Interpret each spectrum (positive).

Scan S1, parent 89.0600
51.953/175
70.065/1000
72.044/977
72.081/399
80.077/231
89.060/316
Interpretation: Unknown. Retention time: 11.7 min.

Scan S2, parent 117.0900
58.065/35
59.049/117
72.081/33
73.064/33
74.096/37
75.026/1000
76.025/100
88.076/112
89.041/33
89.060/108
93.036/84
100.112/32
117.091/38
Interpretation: Ion formula probably C6H13O2+. This scan alone may not settle the call. Much of the strong signal is not assigned to this ion. Retention time: 11.7 min.

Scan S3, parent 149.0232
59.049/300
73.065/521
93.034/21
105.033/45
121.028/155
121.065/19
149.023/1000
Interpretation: Ion formula C8H5O3+; adduct and structure open. This scan alone may not settle the call. Retention time: 11.7 min.

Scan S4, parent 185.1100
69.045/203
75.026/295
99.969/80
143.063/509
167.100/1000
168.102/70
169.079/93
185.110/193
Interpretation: Mass differences fit H2O to 167.100, C3H6 to 143.063. By mass alone: 69.045 C3H5N2+. Retention time: 11.7 min.

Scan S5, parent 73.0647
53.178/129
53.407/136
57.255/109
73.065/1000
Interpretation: Ion formula C4H9O+; adduct and structure open. Possibly formed in the source. Retention time: 11.8 min.

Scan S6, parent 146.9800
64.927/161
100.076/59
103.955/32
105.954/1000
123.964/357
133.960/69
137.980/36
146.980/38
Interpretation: Reads as inorganic or metal-containing ion. This scan alone may not settle the call. (p = 0.69). Retention time: 11.8 min.

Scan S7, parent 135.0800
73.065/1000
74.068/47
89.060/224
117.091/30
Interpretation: Ion formula C9H11O+; adduct and structure open. Retention time: 11.8 min.

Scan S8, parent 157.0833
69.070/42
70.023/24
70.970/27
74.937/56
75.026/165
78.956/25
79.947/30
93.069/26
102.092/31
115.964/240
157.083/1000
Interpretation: Ion formula C6H14NaO3+; adduct and structure open. This ion alone may not settle the call. Retention time: 11.9 min.

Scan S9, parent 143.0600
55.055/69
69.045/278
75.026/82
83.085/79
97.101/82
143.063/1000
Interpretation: Candidate ion formulas, none certain: C9H7N2+, score 0.15. Retention time: 11.9 min.

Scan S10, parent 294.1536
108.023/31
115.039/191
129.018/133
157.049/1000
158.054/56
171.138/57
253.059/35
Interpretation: Main product ions: 171.138 C10H19O2+, 157.049 C7H9O4+, 129.018 C5H5O4+, 115.039 C5H7O3+. [M+NH4]+ of C12H20O7, probably Triethyl citrate, CCOC(=O)CC(O)(CC(=O)OCC)C(=O)OCC. Class: Carboxylic acids and derivatives. (p = 0.87). Retention time: 11.9 min.
Chance of each structure for C12H20O7 [M+NH4]+: Triethyl citrate, CCOC(=O)CC(O)(CC(=O)OCC)C(=O)OCC, p=0.87; other, p=0.13

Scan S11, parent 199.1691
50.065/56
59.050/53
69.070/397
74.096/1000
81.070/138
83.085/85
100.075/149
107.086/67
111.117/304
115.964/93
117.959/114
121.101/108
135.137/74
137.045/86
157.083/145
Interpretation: Main product ions: 121.101 C9H13+, 111.117 C8H15+, 81.070 C6H9+, 69.070 C5H9+. Likely formula C12H22O2 ([M+H]+, ion C12H23O2+). Retention time: 12.0 min.

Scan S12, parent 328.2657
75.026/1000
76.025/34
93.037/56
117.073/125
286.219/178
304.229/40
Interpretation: Candidate ion formulas, none certain: C19H38NOS+, score 0.29. Mass differences fit C3H6 to 286.219. Retention time: 12.0 min.

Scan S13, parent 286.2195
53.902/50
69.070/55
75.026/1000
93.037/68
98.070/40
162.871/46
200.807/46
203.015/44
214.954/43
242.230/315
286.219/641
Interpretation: Ion formula probably C12H32NO6+. This ion alone may not settle the call. Much of the strong signal is not assigned to this ion. Retention time: 12.0 min.

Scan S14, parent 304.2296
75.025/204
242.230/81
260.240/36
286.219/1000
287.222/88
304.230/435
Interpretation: Candidate ion formulas, none certain: C19H30NO2+, score 0.79; C16H34NO2S+, score 0.21. The first would be C19H29NO2 as [M+H]+. Mass differences fit H2O to 286.219. Retention time: 12.0 min.

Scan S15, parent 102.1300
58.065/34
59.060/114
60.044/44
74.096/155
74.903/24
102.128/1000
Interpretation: Not annotated. Retention time: 12.0 min.

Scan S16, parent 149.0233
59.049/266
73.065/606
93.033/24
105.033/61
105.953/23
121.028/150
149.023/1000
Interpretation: Ion formula C8H5O3+; adduct and structure open. This scan alone may not settle the call. Retention time: 12.1 min.

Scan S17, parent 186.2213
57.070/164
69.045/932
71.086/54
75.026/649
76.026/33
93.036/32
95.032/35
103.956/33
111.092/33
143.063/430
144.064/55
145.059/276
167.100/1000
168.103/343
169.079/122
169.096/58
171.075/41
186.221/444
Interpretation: By mass alone: 71.086 C5H11+, 57.070 C4H9+. Retention time: 12.1 min.

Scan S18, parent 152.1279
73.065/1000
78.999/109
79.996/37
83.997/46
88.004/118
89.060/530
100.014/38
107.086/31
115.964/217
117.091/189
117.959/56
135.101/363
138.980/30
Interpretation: [M+NH4]+ of C6H14O3; best candidate, uncertain: 2-(2-Ethoxyethoxy)ethanol, CCOCCOCCO. Class: Organooxygen compounds. (p = 0.58). Retention time: 12.1 min.
Chance of each structure for C6H14O3 [M+NH4]+: 2-(2-Ethoxyethoxy)ethanol, CCOCCOCCO, p=0.58; other, p=0.42

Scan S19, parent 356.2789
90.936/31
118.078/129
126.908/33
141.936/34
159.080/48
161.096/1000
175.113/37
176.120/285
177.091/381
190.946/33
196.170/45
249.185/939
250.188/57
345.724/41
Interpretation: [M+NH4]+ of C20H34O4; best candidate, uncertain: 1,4-bis(2-tert-butylperoxypropan-2-yl)benzene, CC(C)(C)OOC(C)(C)c1ccc(C(C)(C)OOC(C)(C)C)cc1. (p = 0.56). Retention time: 12.3 min.
Chance of each structure for C20H34O4 [M+NH4]+: 1,4-bis(2-tert-butylperoxypropan-2-yl)benzene, CC(C)(C)OOC(C)(C)c1ccc(C(C)(C)OOC(C)(C)C)cc1, p=0.56; other, p=0.44

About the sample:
Organisms in the study include: Bacteria, Fungi
Instrument: Q Exactive Plus
Material: surface swab extract (ethanol) of wetted wood coupon
Extract: ethanol swab extract
Method: reverse phase LC-MS/MS, Q Exactive Plus
Study: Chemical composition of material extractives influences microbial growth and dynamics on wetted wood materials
